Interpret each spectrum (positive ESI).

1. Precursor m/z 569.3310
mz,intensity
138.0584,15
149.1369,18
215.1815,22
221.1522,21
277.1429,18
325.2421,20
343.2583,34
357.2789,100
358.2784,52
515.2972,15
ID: Tentatively CC(CCC(=O)O)C1CCC2C3C(O)CC4CC(OC5OC(C(=O)O)C(O)C(O)C5O)CCC4(C)C3CCC12C or a related isomer (C30H48O10, [M+H]+). RT 301 s.

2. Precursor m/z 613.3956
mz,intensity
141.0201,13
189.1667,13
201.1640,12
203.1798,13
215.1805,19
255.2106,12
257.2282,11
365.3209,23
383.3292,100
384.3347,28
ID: The ion is C33H57O10+. A better scan would help confirm this. RT 304 s.

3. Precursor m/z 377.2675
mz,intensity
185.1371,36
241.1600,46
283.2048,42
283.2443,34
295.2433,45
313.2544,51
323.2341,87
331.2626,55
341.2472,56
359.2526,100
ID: The ion is C23H37O4+. RT 305 s.

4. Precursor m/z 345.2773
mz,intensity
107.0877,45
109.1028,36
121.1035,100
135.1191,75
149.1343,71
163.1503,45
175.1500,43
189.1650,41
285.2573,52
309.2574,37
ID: Losses from the precursor: 2 H2O to 309.2574, C2H4O2 to 285.2573. RT 306 s.

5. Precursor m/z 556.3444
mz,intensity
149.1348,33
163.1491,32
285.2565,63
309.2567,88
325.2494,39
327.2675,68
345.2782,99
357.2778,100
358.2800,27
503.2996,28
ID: Tentative composition C29H50NO9+. RT 311 s.

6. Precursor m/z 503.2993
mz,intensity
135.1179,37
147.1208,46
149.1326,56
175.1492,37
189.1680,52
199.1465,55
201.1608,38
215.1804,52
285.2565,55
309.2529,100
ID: Tentative composition C29H43O7+. RT 315 s.

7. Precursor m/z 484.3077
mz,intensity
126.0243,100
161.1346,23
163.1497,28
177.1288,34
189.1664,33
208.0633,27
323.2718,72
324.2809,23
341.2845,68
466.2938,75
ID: The ion is C26H46NO5S+. A better scan would help confirm this. RT 322 s.

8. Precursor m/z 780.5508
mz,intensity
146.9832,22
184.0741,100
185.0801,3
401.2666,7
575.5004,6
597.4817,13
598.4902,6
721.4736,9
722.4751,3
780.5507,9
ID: Tentative composition C42H80NNaO8P+. Likely class: Glycerophospholipids. RT 324 s.
Peak formulas, by exact mass: 780.5507: C42H80NNaO8P+ (precursor); 575.5004: C35H68NaO4+

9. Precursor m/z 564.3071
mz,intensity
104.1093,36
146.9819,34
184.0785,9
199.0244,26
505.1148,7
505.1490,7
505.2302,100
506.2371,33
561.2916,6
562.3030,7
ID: Tentative composition C28H48NNaO7P+. Another ion of the same compound would help confirm this. RT 332 s.

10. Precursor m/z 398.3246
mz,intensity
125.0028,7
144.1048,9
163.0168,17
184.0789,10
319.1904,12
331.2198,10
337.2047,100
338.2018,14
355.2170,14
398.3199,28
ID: Tentative composition C23H44NO4+. A better scan would help confirm this. Some main peaks are unassigned, so the spectrum may be mixed. RT 337 s.

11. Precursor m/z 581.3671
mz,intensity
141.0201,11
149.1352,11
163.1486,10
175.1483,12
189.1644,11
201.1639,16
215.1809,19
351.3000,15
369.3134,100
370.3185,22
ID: Tentative composition C32H53O9+. A better scan would help confirm this. RT 339 s.

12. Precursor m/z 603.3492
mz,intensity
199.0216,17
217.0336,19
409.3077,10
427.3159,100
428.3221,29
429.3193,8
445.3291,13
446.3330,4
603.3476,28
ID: Tentative composition C32H52NaO9+. A better scan would help confirm this. RT 339 s.

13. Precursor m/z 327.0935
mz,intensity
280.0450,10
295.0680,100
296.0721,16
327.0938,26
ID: Likely formula C15H13F3N2O3 ([M+H]+, ion C15H14F3N2O3+). RT 342 s.
Ranked candidates for C15H13F3N2O3 [M+H]+: COC(=O)c1cccnc1Nc1ccc(OC)c(C(F)(F)F)c1 (46%); something else (54%)
Peak formulas, by exact mass: 327.0938: C15H14F3N2O3+ (precursor); 295.0680: C14H10F3N2O2+ loss of CH4O

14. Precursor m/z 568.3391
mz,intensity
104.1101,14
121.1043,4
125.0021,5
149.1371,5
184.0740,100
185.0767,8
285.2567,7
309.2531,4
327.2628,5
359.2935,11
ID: Tentatively the lipid LPC 22:6 (C30H50NO7P, [M+H]+). RT 351 s.
Peak formulas, by exact mass: 359.2935: C24H39O2+; 285.2567: C21H33+; 184.0740: C5H15NO4P+

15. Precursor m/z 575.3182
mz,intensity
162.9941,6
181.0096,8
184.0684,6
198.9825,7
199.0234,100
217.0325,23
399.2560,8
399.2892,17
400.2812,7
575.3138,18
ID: Tentatively lithocholoyl-3-O-(beta-glucuronate), CC(CCC(=O)O)C1CCC2C3CCC4CC(OC5OC(C(=O)O)C(O)C(O)C5O)CCC4(C)C3CCC12C or a related isomer (C30H48O9, [M+Na]+). RT 351 s.
Peak formulas, by exact mass: 575.3138: C30H48NaO9+ (precursor); 399.2560: C25H35O4+; 217.0325: C6H10NaO7+; 199.0234: C8H7O6+

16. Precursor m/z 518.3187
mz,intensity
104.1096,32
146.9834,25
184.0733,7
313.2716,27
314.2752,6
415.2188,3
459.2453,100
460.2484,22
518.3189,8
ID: The ion is C24H50NNaO7P+. A better scan would help confirm this. RT 355 s.

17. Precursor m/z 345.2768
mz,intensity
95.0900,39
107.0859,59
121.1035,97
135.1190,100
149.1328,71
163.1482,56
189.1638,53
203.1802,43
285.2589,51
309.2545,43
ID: Tentative composition C23H37O2+. A better scan would help confirm this. RT 355 s.

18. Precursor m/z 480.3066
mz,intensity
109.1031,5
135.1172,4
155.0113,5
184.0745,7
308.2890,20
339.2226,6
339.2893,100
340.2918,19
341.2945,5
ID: The ion is C23H47NO7P+. Likely class: Glycerophospholipids. A better scan would help confirm this. RT 360 s.
Peak formulas, by exact mass: 339.2893: C21H39O3+; 184.0745: C5H15NO4P+; 155.0113: C3H8O5P+

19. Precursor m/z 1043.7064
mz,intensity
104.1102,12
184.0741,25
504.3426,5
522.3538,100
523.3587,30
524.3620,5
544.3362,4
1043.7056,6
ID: The ion is C52H105N2O14P2+. Some main peaks are unassigned, so the spectrum may be mixed. RT 362 s.

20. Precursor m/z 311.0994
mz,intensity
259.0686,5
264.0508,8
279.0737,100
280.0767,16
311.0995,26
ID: Tentatively COC(=O)c1cccnc1Nc1cccc(C(F)(F)F)c1C (C15H13F3N2O2, [M+H]+). RT 377 s.
Ranked candidates for C15H13F3N2O2 [M+H]+: COC(=O)c1cccnc1Nc1cccc(C(F)(F)F)c1C (70%); something else (30%)
Peak formulas, by exact mass: 311.0995: C15H14F3N2O2+ (precursor); 279.0737: C14H10F3N2O+ loss of CH4O

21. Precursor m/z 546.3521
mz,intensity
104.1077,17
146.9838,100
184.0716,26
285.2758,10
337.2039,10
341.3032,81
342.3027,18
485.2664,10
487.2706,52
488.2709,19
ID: Tentatively the lipid LPC 18:0 (C26H54NO7P, [M+Na]+). RT 380 s.

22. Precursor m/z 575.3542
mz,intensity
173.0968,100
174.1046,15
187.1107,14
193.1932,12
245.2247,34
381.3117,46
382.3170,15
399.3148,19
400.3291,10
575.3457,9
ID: Unknown. RT 385 s.

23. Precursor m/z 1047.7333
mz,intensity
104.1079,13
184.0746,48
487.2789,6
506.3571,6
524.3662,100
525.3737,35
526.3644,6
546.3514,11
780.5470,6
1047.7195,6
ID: The ion is C52H109N2O14P2+. Some main peaks are unassigned, so the spectrum may be mixed. RT 386 s.

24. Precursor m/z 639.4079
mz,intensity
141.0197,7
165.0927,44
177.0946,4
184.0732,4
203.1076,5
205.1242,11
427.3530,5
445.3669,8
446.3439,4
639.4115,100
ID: Tentative composition C33H60NaO10+. A better scan would help confirm this. RT 389 s.

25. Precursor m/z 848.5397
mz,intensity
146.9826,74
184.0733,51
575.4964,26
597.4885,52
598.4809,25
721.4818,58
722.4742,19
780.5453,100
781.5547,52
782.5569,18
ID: Tentative composition C45H80NNaO10P+. Another ion of the same compound would help confirm this. RT 399 s.
Peak formulas, by exact mass: 146.9826: C2H5NaO4P+

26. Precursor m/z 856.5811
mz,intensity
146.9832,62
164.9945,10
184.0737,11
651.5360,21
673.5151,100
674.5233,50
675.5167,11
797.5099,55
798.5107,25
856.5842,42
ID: Tentatively the lipid PC 40:6 (C48H84NO8P, [M+Na]+). RT 423 s.
Peak formulas, by exact mass: 856.5842: C48H84NNaO8P+ (precursor); 797.5099: C45H75NaO8P+ loss of C3H9N

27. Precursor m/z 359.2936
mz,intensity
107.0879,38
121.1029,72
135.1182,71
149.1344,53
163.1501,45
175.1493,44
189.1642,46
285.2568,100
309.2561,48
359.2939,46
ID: [M+H-H2O]+ of C24H40O3; probably COC(=O)CC(C)C1CCC2C3CCC4CC(O)CCC4(C)C3CCC12C or a near isomer. RT 425 s.

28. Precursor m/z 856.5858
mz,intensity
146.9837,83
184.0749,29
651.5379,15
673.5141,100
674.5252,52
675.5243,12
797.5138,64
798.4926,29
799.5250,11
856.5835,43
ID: Tentative composition C50H83NO8P+. A better scan would help confirm this. RT 461 s.
Peak formulas, by exact mass: 856.5835: C50H83NO8P+ (precursor); 799.5250: C47H76O8P+ loss of C3H7N; 797.5138: C47H74O8P+ loss of C3H9N; 651.5379: C43H71O4+; 146.9837: C4H4O4P+

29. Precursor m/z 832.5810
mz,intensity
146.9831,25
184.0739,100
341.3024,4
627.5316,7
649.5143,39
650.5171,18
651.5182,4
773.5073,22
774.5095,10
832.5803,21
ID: Tentative composition C46H84NNaO8P+. Likely class: Glycerophospholipids. RT 489 s.
Peak formulas, by exact mass: 832.5803: C46H84NNaO8P+ (precursor); 773.5073: C43H75NaO8P+ loss of C3H9N; 627.5316: C39H72NaO4+; 146.9831: C2H5NaO4P+

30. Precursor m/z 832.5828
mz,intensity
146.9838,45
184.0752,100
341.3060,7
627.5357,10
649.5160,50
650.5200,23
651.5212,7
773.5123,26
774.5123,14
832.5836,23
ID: Tentative composition C46H84NNaO8P+. Likely class: Glycerophospholipids. RT 522 s.
Peak formulas, by exact mass: 832.5836: C46H84NNaO8P+ (precursor); 773.5123: C43H75NaO8P+ loss of C3H9N; 341.3060: C21H41O3+; 184.0752: C12H10NO+; 146.9838: C4H4O4P+

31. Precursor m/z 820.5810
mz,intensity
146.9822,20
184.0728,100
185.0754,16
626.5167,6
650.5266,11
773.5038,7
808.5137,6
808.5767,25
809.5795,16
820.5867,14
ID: Tentative composition C47H83NO8P+. RT 526 s.
Peak formulas, by exact mass: 820.5867: C47H83NO8P+ (precursor); 650.5266: C39H73NO4P+; 184.0728: C5H15NO4P+

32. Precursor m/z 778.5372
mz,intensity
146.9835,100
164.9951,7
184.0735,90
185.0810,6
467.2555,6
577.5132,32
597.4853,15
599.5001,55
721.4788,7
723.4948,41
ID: Likely the lipid PC 36:6 (C44H76NO8P, [M+H]+). A better scan would help confirm this. RT 531 s.
Peak formulas, by exact mass: 723.4948: C41H72O8P+ loss of C3H5N; 721.4788: C41H70O8P+ loss of C3H7N; 597.4853: C32H70O7P+; 467.2555: C25H40O6P+; 185.0810: C9H13O4+; 184.0735: C5H15NO4P+; 164.9951: C4H6O5P+; 146.9835: C4H4O4P+

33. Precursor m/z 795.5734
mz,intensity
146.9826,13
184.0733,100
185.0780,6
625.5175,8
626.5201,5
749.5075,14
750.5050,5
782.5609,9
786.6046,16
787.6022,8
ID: Tentative composition C45H81NO8P+. RT 547 s.

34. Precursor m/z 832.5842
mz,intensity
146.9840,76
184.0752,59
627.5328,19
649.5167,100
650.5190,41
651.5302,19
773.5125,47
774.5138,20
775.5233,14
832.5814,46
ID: Tentative composition C46H84NNaO8P+. Likely class: Glycerophospholipids. RT 555 s.
Peak formulas, by exact mass: 775.5233: C43H77NaO8P+ loss of C3H7N; 773.5125: C43H75NaO8P+ loss of C3H9N; 184.0752: C12H10NO+; 146.9840: C4H4O4P+

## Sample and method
Source given for the study: animalia
Mass spectrometer: maXis
Preparation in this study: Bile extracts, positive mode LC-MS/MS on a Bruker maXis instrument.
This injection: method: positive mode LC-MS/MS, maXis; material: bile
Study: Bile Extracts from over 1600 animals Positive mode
Keywords: Bile Acids, Animals, Bile Salts
Repository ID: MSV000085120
